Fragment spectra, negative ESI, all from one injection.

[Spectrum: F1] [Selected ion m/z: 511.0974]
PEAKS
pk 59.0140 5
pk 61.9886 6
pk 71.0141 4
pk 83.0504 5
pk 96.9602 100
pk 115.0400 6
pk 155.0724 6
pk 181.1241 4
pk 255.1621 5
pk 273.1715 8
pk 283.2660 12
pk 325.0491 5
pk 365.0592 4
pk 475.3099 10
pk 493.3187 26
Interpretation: No confident match or formula. The spectrum may be mixed. RT 12.6 min. Collision energy 30.

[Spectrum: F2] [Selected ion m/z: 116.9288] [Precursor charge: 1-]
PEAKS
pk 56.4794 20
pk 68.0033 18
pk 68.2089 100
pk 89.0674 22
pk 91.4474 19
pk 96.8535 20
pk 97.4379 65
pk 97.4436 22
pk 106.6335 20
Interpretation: Likely inorganic or metal-containing ion. A better scan would help confirm this. Confidence 0.78. RT 12.6 min. Collision energy 30.

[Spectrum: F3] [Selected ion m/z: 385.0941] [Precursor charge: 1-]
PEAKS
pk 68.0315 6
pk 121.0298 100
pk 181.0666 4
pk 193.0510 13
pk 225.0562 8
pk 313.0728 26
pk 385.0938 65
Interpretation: C20H17O8-; most likely C20H18O8 as [M-H]-. No structure assigned. Confidence 0.89. RT 12.6 min. Collision energy 30.
Peaks:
385.0938: C20H17O8- (precursor)
313.0728: C17H13O6- loss of C3H4O2
225.0562: C14H9O3- loss of C6H8O5
193.0510: C10H9O4- loss of C10H8O4
181.0666: C13H9O-
121.0298: C7H5O2-

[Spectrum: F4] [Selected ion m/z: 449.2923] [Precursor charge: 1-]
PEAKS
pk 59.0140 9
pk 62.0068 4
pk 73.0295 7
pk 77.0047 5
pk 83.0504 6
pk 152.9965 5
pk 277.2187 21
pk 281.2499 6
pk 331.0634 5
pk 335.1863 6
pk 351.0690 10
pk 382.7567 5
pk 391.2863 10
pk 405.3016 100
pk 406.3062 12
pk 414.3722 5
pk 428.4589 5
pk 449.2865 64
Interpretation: Losses from the precursor: CO2 to 405.3016. Candidate ion formulas, none certain: C26H41O6- 0.42. RT 12.6 min. Collision energy 30.

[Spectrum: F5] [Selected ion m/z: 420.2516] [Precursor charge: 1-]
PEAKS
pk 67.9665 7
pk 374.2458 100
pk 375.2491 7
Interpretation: The ion is C22H34N3O5-. A better scan would help confirm this. Confidence 0.96. RT 12.6 min. Collision energy 30.
Peaks:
374.2458: C21H32N3O3- loss of CH2O2

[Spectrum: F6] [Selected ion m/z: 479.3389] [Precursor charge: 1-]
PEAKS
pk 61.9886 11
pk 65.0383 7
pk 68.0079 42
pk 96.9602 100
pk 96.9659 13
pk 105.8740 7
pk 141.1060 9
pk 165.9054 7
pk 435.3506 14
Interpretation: Ion formula probably C28H47O6-. A better scan would help confirm this. RT 12.6 min. Collision energy 30.

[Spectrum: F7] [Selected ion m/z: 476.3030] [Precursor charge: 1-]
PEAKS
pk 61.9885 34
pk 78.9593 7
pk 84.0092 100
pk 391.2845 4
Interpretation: Ion formula probably C27H42NO6-. Another ion of the same compound would help confirm this. Confidence 0.68. RT 12.6 min. Collision energy 30.
Peaks:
391.2845: C24H39O4- loss of C3H3NO2
84.0092: C3H2NO2-

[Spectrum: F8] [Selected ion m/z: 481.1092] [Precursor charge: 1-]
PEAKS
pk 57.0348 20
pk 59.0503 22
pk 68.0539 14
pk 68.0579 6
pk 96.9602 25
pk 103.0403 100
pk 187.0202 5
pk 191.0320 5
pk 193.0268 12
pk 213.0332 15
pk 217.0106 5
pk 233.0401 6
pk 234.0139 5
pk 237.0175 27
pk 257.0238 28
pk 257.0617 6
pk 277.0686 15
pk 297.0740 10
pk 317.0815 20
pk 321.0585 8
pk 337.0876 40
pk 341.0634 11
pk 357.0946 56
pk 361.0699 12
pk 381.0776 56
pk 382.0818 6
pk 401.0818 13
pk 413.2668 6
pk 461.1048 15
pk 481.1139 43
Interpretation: No confident match or formula. RT 12.6 min. Collision energy 30.

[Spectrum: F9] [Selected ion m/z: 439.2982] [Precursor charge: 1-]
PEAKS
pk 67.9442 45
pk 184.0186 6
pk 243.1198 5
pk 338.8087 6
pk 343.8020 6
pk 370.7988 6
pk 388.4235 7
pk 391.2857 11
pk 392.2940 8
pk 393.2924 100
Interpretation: Ion formula probably C25H41O6-. What was isolated is the M+2 isotope of that ion. RT 12.7 min. Collision energy 30.

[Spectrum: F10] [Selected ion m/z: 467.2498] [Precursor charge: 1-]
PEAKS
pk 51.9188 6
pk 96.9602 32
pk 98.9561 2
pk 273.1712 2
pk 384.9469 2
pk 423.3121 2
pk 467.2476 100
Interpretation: C25H39O6S-; most likely C25H40O6S as [M-H]-. No structure assigned. Confidence 0.80. RT 12.7 min. Collision energy 30.
Peaks:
467.2476: C25H39O6S- (precursor)
273.1712: C14H25O5- loss of C11H14OS
96.9602: HO4S-
Structure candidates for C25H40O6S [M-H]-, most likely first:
halisulfate 9, CC1CCC2C(=CCCC2(C)C)C1(C)CCC(CCCC1=CC(=O)OC1)COS(=O)(=O)O (21%)
CC1CCC2C(=CCCC2(C)C)C1(C)CCC(CCCC1=CCOC1=O)COS(=O)(=O)O (4%)
none of these (75%)

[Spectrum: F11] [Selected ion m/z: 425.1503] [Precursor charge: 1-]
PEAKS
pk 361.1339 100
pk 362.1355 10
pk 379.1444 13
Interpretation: Losses from the precursor: CH2O2 to 379.1444, CH2O2 + H2O to 361.1339. RT 12.7 min. Collision energy 30.

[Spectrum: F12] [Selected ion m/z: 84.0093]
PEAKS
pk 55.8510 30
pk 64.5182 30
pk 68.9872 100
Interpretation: The ion is C3H2NO2-. A better scan would help confirm this. Much of the strong signal is not assigned to this ion. RT 12.7 min. Collision energy 30.

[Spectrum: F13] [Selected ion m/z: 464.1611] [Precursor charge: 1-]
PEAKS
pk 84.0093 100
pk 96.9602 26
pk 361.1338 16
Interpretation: Not annotated. RT 12.7 min. Collision energy 30.

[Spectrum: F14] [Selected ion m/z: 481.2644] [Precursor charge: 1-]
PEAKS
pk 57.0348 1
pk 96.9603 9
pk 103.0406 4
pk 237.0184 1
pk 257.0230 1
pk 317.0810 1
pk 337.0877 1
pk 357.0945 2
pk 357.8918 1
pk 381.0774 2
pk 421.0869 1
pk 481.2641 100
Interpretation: Ion formula probably C26H41O6S-. Confidence 0.81. RT 12.7 min. Collision energy 30.
Peaks:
481.2641: C26H41O6S- (precursor)
103.0406: C4H7O3-
96.9603: HO4S-
57.0348: C3H5O-

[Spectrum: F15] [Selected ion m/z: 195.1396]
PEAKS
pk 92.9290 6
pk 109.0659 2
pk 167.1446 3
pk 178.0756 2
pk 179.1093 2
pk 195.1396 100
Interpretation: The ion is C12H19O2-. A better scan would help confirm this. RT 12.7 min. Collision energy 30.

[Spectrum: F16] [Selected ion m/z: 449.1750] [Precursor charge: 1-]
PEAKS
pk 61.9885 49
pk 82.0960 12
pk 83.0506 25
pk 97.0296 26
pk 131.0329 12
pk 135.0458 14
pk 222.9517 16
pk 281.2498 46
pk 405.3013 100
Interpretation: Not annotated. RT 12.7 min. Collision energy 30.

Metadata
Acquired on: Thermo Scientific Q Exactive Plus
